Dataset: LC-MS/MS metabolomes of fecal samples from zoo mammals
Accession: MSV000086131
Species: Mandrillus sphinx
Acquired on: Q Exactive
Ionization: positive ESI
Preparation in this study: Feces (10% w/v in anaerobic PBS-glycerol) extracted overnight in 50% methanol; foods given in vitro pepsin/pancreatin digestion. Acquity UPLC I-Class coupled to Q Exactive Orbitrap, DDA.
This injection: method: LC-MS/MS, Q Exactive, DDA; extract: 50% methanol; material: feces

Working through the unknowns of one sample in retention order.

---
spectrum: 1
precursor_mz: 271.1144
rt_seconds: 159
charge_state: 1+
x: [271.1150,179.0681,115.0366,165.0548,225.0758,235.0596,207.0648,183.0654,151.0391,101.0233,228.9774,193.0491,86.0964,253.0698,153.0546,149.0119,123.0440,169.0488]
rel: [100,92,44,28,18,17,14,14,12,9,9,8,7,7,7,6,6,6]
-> Likely formula C11H20O6 ([M+Na]+, ion C11H20NaO6+). This scan alone may not settle the call.
Peak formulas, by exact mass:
m/z 101.0233 C4H5O3+
m/z 115.0366 C3H8NaO3+
m/z 123.0440 C7H7O2+
m/z 151.0391 C8H7O3+
m/z 153.0546 C8H9O3+
m/z 165.0548 C9H9O3+
m/z 169.0488 C8H9O4+
m/z 179.0681 C8H12NaO3+ (loss of C3H8O3)
m/z 183.0654 C9H11O4+ (loss of C2H9NaO2)
m/z 271.1150 C11H20NaO6+ precursor

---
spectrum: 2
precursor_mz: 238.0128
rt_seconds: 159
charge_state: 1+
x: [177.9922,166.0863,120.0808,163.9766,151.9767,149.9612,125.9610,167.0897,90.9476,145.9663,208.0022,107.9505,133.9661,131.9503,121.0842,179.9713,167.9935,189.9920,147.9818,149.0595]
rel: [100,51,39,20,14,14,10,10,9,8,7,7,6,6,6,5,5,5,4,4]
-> Likely inorganic or metal-containing ion.

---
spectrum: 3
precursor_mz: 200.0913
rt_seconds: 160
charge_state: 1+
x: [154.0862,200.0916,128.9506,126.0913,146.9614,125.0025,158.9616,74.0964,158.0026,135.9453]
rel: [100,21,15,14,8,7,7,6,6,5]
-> Likely formula C9H13NO4 ([M+H]+, ion C9H14NO4+).
Candidates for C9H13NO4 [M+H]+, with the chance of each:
4-(2,6-dioxopiperidin-1-yl)butanoic acid, O=C(O)CCCN1C(=O)CCCC1=O (0.12)
none of these (0.88)
Peak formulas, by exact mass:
m/z 126.0913 C7H12NO+ (loss of C2H2O3)
m/z 154.0862 C8H12NO2+ (loss of CH2O2)
m/z 200.0916 C9H14NO4+ precursor

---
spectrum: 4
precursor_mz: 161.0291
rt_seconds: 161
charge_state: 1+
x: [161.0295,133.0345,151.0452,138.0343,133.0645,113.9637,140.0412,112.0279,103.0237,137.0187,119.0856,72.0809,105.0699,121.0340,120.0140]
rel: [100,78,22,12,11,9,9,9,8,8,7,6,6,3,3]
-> Likely magnesium adduct ion: MgC4H9O5+.

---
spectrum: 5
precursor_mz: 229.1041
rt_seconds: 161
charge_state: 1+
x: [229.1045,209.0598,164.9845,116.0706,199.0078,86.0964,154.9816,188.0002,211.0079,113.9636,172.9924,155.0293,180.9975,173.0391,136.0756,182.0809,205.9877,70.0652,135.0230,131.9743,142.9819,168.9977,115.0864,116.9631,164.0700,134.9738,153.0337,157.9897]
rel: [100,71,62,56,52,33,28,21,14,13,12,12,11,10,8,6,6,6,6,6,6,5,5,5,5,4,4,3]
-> Small ions: 136.0756 C8H10NO+, 86.0964 C5H12N+, 70.0652 C4H8N+.

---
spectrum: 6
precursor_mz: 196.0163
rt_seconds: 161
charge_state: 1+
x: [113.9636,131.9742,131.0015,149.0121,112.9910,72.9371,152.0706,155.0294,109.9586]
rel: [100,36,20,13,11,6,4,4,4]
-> Likely inorganic or metal-containing ion.

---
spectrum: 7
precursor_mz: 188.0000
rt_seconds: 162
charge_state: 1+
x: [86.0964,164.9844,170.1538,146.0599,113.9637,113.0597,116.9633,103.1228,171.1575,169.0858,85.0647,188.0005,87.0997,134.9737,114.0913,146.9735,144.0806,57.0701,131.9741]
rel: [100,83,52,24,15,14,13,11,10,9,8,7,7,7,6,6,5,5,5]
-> Likely iron adduct ion: FeC5H10NO3+.

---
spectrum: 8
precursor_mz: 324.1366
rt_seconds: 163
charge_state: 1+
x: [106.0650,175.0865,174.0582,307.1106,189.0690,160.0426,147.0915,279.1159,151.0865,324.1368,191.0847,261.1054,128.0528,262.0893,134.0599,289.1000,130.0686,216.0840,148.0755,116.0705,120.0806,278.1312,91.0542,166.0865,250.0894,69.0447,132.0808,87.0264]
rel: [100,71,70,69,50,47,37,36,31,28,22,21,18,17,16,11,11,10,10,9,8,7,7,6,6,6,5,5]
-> Likely CC1(C)SC(CNC(=O)C(N)c2ccccc2)NC1C(=O)O (C15H21N3O3S, [M+H]+). Class: Carboxylic acids and derivatives.
Candidates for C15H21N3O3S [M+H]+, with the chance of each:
CC1(C)SC(CNC(=O)C(N)c2ccccc2)NC1C(=O)O (0.71)
none of these (0.29)
Peak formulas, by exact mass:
m/z 69.0447 C3H5N2+
m/z 87.0264 C4H7S+
m/z 91.0542 C7H7+ benzyl/tropylium
m/z 106.0650 C7H8N+ (piece *C(N)c1ccccc1)
m/z 116.0705 C5H10NO2+
m/z 120.0806 C8H10N+
m/z 128.0528 C6H10NS+
m/z 130.0686 C6H12NS+
m/z 132.0808 C9H10N+
m/z 134.0599 C8H8NO+ (piece *C(=O)C(N)c1ccccc1)
m/z 147.0915 C9H11N2+
m/z 148.0755 C9H10NO+
m/z 151.0865 C8H11N2O+ (piece *NC(=O)C(N)c1ccccc1)
m/z 160.0426 C6H10NO2S+ (piece *C1NC(C(=O)O)C(C)(C)S1)
m/z 166.0865 C9H12NO2+
m/z 174.0582 C7H12NO2S+ (piece *CC1NC(C(=O)O)C(C)(C)S1)
m/z 175.0865 C10H11N2O+
m/z 189.0690 C7H13N2O2S+ (piece *NCC1NC(C(=O)O)C(C)(C)S1)
m/z 191.0847 C7H15N2O2S+ (piece *NCC1NC(C(=O)O)C(C)(C)S1)
m/z 216.0840 C13H14NS+
m/z 250.0894 C13H16NO2S+ (loss of C2H6N2O)
m/z 261.1054 C14H17N2OS+ (loss of CH5NO2)
m/z 262.0893 C14H16NO2S+ (loss of CH6N2O)
m/z 278.1312 C14H20N3OS+ (loss of CH2O2)
m/z 279.1159 C14H19N2O2S+ (loss of CH3NO)
m/z 289.1000 C15H17N2O2S+ (loss of H2O + NH3)
m/z 307.1106 C15H19N2O3S+ (loss of NH3)
m/z 324.1368 C15H22N3O3S+ precursor

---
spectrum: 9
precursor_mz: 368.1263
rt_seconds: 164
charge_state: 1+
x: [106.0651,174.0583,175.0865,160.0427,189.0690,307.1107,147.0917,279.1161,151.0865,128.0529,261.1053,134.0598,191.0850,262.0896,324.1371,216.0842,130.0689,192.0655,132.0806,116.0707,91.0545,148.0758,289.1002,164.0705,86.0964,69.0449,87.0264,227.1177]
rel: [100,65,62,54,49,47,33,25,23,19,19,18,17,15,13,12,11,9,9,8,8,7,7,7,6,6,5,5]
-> [M+H]+ of C16H21N3O5S; a weak lead is CC1(C)SC(C(NC(=O)C(N)c2ccccc2)C(=O)O)NC1C(=O)O or something close to it. Class: Carboxylic acids and derivatives.
Candidates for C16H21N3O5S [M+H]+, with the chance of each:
CC1(C)SC(C(NC(=O)C(N)c2ccccc2)C(=O)O)NC1C(=O)O (0.60)
none of these (0.40)
Peak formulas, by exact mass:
m/z 69.0449 C3H5N2+
m/z 86.0964 C5H12N+
m/z 87.0264 C4H7S+
m/z 91.0545 C7H7+
m/z 106.0651 C7H8N+
m/z 116.0707 C5H10NO2+
m/z 128.0529 C6H10NS+
m/z 130.0689 C6H12NS+
m/z 132.0806 C9H10N+
m/z 134.0598 C8H8NO+
m/z 147.0917 C9H11N2+
m/z 148.0758 C9H10NO+
m/z 151.0865 C8H11N2O+
m/z 160.0427 C6H10NO2S+
m/z 164.0705 C9H10NO2+
m/z 174.0583 C7H12NO2S+
m/z 175.0865 C10H11N2O+
m/z 192.0655 C10H10NO3+
m/z 216.0842 C13H14NS+
m/z 227.1177 C14H15N2O+
m/z 261.1053 C14H17N2OS+
m/z 262.0896 C14H16NO2S+
m/z 279.1161 C14H19N2O2S+ (loss of C2H3NO3)
m/z 289.1002 C15H17N2O2S+ (loss of CH5NO3)
m/z 307.1107 C15H19N2O3S+ (loss of CH3NO2)
m/z 324.1371 C15H22N3O3S+ (loss of CO2)

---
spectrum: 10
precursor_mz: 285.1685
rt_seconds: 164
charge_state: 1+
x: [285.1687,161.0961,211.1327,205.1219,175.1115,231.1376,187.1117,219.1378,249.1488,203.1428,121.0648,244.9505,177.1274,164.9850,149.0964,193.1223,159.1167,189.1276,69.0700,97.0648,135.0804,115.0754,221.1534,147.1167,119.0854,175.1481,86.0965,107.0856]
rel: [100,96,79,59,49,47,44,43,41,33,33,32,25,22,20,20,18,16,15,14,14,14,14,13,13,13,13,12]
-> Mass differences fit 2 H2O to 249.1488, 3 H2O to 231.1376, CH2O2 + H2O to 221.1534. Small ions: 159.1167 C12H15+, 149.0964 C10H13O+, 147.1167 C11H15+, 135.0804 C9H11O+, 121.0648 C8H9O+, 119.0854 C9H11+, 115.0754 C6H11O2+, 107.0856 C8H11+, 97.0648 C6H9O+, 86.0965 C5H12N+, 69.0700 C5H9+.

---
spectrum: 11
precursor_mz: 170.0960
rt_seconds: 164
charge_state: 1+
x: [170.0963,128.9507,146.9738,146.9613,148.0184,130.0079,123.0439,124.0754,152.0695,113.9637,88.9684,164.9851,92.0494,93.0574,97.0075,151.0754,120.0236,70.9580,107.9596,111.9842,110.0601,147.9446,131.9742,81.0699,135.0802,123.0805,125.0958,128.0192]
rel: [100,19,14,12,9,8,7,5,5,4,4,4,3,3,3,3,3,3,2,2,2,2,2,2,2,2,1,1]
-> Best ion formula, uncertain: C12H12N+.

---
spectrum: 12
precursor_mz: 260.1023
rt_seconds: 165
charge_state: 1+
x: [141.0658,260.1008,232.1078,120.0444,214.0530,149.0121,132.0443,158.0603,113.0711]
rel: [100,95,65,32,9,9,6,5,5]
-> Mass differences fit CO to 232.1078. Small ions: 141.0658 C6H9N2O2+. Formula candidates: C13H14N3O3+ (score 0.20, explains 65%).

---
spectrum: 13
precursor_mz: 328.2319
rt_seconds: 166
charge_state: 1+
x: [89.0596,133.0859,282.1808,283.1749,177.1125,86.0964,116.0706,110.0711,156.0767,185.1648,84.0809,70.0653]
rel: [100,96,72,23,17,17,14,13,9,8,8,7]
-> Tentatively CCOCCOCCOCCOCCOCCOCCO (C14H30O7, [M+NH4]+). Class: Organooxygen compounds. This scan alone may not settle the call.
Candidates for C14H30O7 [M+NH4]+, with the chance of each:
CCOCCOCCOCCOCCOCCOCCO (0.57)
none of these (0.43)
Peak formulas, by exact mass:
m/z 89.0596 C4H9O2+
m/z 133.0859 C6H13O3+
m/z 177.1125 C8H17O4+
m/z 283.1749 C12H27O7+ (loss of C2H7N)

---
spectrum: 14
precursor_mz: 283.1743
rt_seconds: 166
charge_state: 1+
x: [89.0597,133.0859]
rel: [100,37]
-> Likely Hexaethylene glycol, OCCOCCOCCOCCOCCOCCO (C12H26O7, [M+H]+). Class: Organooxygen compounds.
Candidates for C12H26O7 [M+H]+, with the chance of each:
Hexaethylene glycol, OCCOCCOCCOCCOCCOCCO (0.83)
none of these (0.17)
Peak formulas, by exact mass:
m/z 89.0597 C4H9O2+ (piece *CCOCCO)
m/z 133.0859 C6H13O3+ (piece *CCOCCOCCO)

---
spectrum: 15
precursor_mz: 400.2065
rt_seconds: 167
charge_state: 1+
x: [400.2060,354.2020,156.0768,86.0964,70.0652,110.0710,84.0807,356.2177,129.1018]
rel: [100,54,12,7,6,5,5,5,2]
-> Likely formula C18H29N3O7 ([M+H]+, ion C18H30N3O7+).
Candidates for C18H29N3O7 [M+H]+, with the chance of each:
O=C(CCCCCCCC(=O)OCC(O)CO)NC(Cc1cnc[nH]1)C(=O)O (in silico) (0.12)
CCC(CO)(CO)COC(=O)CCCCC(=O)NC(Cc1cnc[nH]1)C(=O)O (in silico) (0.04)
none of these (0.84)
Peak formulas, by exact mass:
m/z 70.0652 C4H8N+
m/z 84.0807 C5H10N+
m/z 86.0964 C5H12N+
m/z 110.0710 C5H8N3+
m/z 129.1018 C6H13N2O+
m/z 156.0768 C6H10N3O2+
m/z 354.2020 C17H28N3O5+ (loss of CH2O2)
m/z 356.2177 C17H30N3O5+ (loss of CO2)
m/z 400.2060 C18H30N3O7+ precursor

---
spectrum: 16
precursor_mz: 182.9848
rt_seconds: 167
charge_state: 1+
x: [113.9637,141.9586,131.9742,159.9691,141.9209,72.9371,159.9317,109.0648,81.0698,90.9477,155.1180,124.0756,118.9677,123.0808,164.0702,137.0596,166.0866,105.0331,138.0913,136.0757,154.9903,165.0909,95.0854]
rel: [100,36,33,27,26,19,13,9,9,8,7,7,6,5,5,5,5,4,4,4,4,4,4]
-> Likely inorganic or metal-containing ion.

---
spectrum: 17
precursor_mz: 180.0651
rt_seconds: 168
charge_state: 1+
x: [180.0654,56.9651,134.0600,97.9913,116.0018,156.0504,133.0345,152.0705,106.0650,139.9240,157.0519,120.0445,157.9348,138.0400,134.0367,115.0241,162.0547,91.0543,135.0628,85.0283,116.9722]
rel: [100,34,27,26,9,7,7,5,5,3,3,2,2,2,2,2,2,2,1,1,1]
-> Ion formula C9H10NO3+; adduct and structure open.

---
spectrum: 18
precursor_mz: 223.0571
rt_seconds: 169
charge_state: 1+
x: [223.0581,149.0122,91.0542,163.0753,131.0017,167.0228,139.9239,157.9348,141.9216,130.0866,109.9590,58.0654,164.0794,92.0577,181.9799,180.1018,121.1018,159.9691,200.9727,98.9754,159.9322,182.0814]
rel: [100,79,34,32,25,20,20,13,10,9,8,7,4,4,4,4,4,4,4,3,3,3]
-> Best ion formula, uncertain: C9H12NaO5+. This ion alone may not settle the call. Some main peaks are unassigned, so the spectrum may be mixed.

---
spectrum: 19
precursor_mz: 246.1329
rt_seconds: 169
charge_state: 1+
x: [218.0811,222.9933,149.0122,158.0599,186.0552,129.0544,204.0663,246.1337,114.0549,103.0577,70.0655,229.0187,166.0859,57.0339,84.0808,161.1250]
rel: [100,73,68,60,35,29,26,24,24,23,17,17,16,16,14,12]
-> Best ion formula, uncertain: C11H20NO5+. This scan alone may not settle the call.
